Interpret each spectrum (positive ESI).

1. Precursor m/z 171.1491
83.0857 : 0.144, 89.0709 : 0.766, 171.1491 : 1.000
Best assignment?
Ion C9H19N2O+, likely [M+H]+ of C9H18N2O; structure open. (p = 0.93). Observed at 14 s.
Structure candidates for C9H18N2O [M+H]+, most likely first: 2-amino-N-cyclohexylpropanamide, CC(N)C(=O)NC1CCCCC1 (4%); 2-(methylamino)-N-(1-methylcyclopentyl)acetamide, CNCC(=O)NC1(C)CCCC1 (4%); 1-Cyclohexyl-3-ethylurea, CCNC(=O)NC1CCCCC1 (4%); other (88%)
Peak assignments: m/z 83.0857 C6H11+; m/z 89.0709 C3H9N2O+; m/z 171.1491 precursor

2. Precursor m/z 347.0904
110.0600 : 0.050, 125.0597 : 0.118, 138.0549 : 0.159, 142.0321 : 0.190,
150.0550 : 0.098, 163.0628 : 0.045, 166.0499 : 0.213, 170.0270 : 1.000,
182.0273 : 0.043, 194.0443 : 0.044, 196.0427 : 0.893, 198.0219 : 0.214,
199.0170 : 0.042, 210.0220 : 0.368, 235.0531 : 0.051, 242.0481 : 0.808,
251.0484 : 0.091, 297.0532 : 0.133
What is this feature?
Ion C13H19N2O7S+, likely [M+H]+ of C13H18N2O7S; structure open. (p = 0.86). Observed at 32 s.
Peak assignments: m/z 110.0600 C6H8NO+; m/z 125.0597 C7H9O2+; m/z 138.0549 C7H8NO2+; m/z 142.0321 C6H8NOS+; m/z 150.0550 C8H8NO2+; m/z 166.0499 C8H8NO3+; m/z 170.0270 C7H8NO2S+; m/z 182.0273 C8H8NO2S+; m/z 194.0443 C9H8NO4+; m/z 196.0427 C9H10NO2S+; m/z 198.0219 C8H8NO3S+; m/z 199.0170 C7H7N2O3S+; m/z 210.0220 C9H8NO3S+; m/z 235.0531 C11H11N2O2S+; m/z 242.0481 C10H12NO4S+; m/z 251.0484 C11H11N2O3S+; m/z 297.0532 C12H13N2O5S+

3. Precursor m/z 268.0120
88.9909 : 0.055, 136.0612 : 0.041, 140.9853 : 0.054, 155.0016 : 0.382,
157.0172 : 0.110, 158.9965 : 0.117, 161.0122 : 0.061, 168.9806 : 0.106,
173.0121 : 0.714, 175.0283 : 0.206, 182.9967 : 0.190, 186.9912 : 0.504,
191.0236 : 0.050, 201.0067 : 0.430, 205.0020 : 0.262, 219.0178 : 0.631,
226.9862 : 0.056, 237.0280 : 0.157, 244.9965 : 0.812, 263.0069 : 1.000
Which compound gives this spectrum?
Reads as metal adduct ion. (p = 0.83). Observed at 42 s.

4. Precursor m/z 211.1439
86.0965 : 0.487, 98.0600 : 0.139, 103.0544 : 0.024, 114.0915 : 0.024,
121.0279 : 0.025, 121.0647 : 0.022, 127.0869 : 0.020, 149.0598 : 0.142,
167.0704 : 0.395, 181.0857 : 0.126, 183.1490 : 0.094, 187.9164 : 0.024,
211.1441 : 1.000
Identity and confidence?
Tentatively Cyclo(proline-leucine), CC(C)CC1NC(=O)C2CCCN2C1=O or a related isomer (C11H18N2O2, [M+H]+). Class: Carboxylic acids and derivatives. (p = 0.54). Observed at 31 s.
Structure candidates for C11H18N2O2 [M+H]+, most likely first: Cyclo(proline-leucine), CC(C)CC1NC(=O)C2CCCN2C1=O (54%); other (46%)
Peak assignments: m/z 86.0965 C5H12N+; m/z 98.0600 C5H8NO+; m/z 103.0544 C8H7+; m/z 114.0915 C6H12NO+; m/z 121.0647 C8H9O+; m/z 127.0869 C6H11N2O+; m/z 183.1490 C10H19N2O+; m/z 211.1441 precursor

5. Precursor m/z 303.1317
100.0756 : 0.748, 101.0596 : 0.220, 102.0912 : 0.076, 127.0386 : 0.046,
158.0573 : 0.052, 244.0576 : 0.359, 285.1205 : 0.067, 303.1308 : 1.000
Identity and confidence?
Best ion formula, uncertain: C14H20N2NaO4+. This scan alone may not settle the call. (p = 0.65). Observed at 50 s.
Peak assignments: m/z 100.0756 C5H10NO+; m/z 101.0596 C5H9O2+; m/z 102.0912 C5H12NO+; m/z 127.0386 C6H7O3+; m/z 158.0573 C8H9NNaO+; m/z 244.0576 C11H11NNaO4+; m/z 285.1205 C14H18N2NaO3+; m/z 303.1308 precursor

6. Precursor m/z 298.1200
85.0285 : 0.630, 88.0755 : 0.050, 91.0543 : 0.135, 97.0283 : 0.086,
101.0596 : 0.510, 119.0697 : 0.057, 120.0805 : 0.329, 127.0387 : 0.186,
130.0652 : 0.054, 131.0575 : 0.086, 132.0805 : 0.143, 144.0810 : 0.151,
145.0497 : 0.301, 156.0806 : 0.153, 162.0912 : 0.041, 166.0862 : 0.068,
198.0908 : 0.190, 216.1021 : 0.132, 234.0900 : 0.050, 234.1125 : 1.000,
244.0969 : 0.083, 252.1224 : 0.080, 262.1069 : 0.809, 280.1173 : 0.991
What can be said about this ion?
Fragments with one fitting formula: 156.0806 C11H10N+, 144.0810 C10H10N+, 132.0805 C9H10N+, 130.0652 C9H8N+, 120.0805 C8H10N+, 119.0697 C5H11O3+, 101.0596 C5H9O2+, 97.0283 C5H5O2+, 91.0543 C7H7+, 85.0285 C4H5O2+. Observed at 40 s.

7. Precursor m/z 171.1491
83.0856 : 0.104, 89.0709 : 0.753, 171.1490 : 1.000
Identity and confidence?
Ion C9H19N2O+, likely [M+H]+ of C9H18N2O; structure open. (p = 0.93). Observed at 25 s.
Structure candidates for C9H18N2O [M+H]+, most likely first: 2-amino-N-cyclohexylpropanamide, CC(N)C(=O)NC1CCCCC1 (4%); 2-(methylamino)-N-(1-methylcyclopentyl)acetamide, CNCC(=O)NC1(C)CCCC1 (4%); 1-Cyclohexyl-3-ethylurea, CCNC(=O)NC1CCCCC1 (4%); other (88%)
Peak assignments: m/z 83.0856 C6H11+; m/z 89.0709 C3H9N2O+; m/z 171.1490 precursor

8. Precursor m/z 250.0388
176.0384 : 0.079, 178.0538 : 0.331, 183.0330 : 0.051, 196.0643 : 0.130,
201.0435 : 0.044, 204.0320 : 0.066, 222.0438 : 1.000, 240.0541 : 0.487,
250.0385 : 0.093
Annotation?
Reads as calcium adduct ion (CaC10H12NO4+). (p = 0.94). Observed at 33 s.

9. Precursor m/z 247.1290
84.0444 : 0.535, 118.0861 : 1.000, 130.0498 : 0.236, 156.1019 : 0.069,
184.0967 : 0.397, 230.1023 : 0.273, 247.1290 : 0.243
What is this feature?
[M+H]+ of C10H18N2O5, probably gamma-glutamylvaline, CC(C)C(NC(=O)CCC(N)C(=O)O)C(=O)O. Class: Carboxylic acids and derivatives. (p = 0.72). Observed at 30 s.
Structure candidates for C10H18N2O5 [M+H]+, most likely first: gamma-glutamylvaline, CC(C)C(NC(=O)CCC(N)C(=O)O)C(=O)O (72%); 2-amino-5-[[(1S)-1-carboxybutyl]amino]-5-oxopentanoic acid, CCCC(NC(=O)CCC(N)C(=O)O)C(=O)O (8%); other (20%)
Peak assignments: m/z 84.0444 C4H6NO+; m/z 118.0861 C5H12NO2+; m/z 130.0498 C5H8NO3+; m/z 156.1019 C8H14NO2+; m/z 184.0967 C9H14NO3+; m/z 230.1023 C10H16NO5+; m/z 247.1290 precursor

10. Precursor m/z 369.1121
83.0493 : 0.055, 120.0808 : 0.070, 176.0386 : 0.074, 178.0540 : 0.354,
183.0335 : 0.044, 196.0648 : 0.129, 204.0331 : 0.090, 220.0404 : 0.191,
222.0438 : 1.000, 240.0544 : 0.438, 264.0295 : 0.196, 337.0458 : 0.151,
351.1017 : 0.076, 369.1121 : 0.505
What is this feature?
Fragments with one fitting formula: 120.0808 C8H10N+, 83.0493 C5H7O+. Observed at 34 s.

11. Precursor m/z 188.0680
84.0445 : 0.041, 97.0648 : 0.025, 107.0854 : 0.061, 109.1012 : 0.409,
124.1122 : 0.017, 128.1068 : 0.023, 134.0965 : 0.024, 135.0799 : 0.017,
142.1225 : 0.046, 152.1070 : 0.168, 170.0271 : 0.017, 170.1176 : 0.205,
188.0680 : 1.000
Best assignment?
Composition C9H11NNaO2+; not identified further. This ion alone may not settle the call. Observed at 33 s.

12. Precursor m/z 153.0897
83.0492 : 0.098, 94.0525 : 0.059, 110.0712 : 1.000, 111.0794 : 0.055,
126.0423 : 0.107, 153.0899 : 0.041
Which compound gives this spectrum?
Ion C9H13O2+, likely [M+H]+ of C9H12O2; structure open. Observed at 24 s.

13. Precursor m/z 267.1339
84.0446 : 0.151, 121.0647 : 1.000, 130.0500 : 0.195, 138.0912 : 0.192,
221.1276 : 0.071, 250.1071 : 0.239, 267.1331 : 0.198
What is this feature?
[M+H]+ of C13H18N2O4, probably gamma-glutamyltyramine, NC(CCC(=O)NCCc1ccc(O)cc1)C(=O)O. Class: Carboxylic acids and derivatives. (p = 0.72). Observed at 46 s.
Structure candidates for C13H18N2O4 [M+H]+, most likely first: gamma-glutamyltyramine, NC(CCC(=O)NCCc1ccc(O)cc1)C(=O)O (72%); NC(=O)CCC(NCCc1ccc(O)cc1)C(=O)O (3%); other (25%)
Peak assignments: m/z 84.0446 C4H6NO+; m/z 121.0647 C8H9O+; m/z 130.0500 C5H8NO3+; m/z 138.0912 C8H12NO+; m/z 221.1276 C12H17N2O2+; m/z 250.1071 C13H16NO4+; m/z 267.1331 precursor

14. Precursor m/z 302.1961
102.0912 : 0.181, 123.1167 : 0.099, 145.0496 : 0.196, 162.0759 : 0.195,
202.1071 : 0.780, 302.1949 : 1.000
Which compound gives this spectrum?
[M+H]+ of C15H27NO5, probably CC1(C)CC(O)CC(C)(C)N1CCOC(=O)CCC(=O)O. (p = 0.73). Observed at 36 s.
Structure candidates for C15H27NO5 [M+H]+, most likely first: CC1(C)CC(O)CC(C)(C)N1CCOC(=O)CCC(=O)O (73%); other (27%)
Peak assignments: m/z 102.0912 C5H12NO+; m/z 123.1167 C9H15+; m/z 145.0496 C6H9O4+; m/z 162.0759 C6H12NO4+; m/z 202.1071 C9H16NO4+; m/z 302.1949 precursor

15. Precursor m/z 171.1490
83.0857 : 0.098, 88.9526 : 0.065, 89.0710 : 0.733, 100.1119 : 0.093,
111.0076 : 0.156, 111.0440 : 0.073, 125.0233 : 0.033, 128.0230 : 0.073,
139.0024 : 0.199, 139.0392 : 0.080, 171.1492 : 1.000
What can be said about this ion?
Ion C9H19N2O+, likely [M+H]+ of C9H18N2O; structure open. This scan alone may not settle the call. (p = 0.90). Observed at 39 s.
Structure candidates for C9H18N2O [M+H]+, most likely first: 2-amino-N-cyclohexylpropanamide, CC(N)C(=O)NC1CCCCC1 (7%); 1-Cyclohexyl-3-ethylurea, CCNC(=O)NC1CCCCC1 (3%); other (90%)
Peak assignments: m/z 83.0857 C6H11+; m/z 89.0710 C3H9N2O+; m/z 100.1119 C6H14N+; m/z 171.1492 precursor

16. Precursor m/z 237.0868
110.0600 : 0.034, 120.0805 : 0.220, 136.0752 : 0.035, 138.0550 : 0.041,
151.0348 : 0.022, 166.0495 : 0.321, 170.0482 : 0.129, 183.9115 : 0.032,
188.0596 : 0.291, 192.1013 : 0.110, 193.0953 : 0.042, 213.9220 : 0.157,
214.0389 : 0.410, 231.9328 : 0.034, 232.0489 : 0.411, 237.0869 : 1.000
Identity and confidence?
Composition C11H13N2O4+; not identified further. This scan alone may not settle the call. Observed at 38 s.

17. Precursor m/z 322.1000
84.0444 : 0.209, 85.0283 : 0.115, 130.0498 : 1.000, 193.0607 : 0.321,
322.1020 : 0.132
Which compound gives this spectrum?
Fragments with one fitting formula: 130.0498 C5H8NO3+, 85.0283 C4H5O2+, 84.0444 C4H6NO+. Observed at 51 s.

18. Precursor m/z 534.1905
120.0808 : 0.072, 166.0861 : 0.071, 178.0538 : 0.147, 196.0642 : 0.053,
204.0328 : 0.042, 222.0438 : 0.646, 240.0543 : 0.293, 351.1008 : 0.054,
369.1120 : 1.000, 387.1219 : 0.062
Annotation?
Fragments with one fitting formula: 120.0808 C8H10N+. Formula candidates: C25H32N3O8S+ (96% of fragment height). Observed at 33 s.

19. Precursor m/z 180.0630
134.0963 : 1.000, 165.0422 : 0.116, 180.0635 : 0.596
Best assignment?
Composition C7H11NNaO3+; not identified further. This ion alone may not settle the call. Some main peaks are unassigned, so the spectrum may be mixed. Observed at 35 s.

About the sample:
Species: Zea mays, Bacillus subtilis
Mass spectrometer: Q-Exactive
Preparation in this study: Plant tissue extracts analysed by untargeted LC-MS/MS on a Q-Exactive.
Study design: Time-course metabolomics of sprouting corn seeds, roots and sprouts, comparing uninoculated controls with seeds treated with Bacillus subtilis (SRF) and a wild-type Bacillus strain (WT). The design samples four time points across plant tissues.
Material: root
Time: time point T3
Dataset: Corn Time Laps II
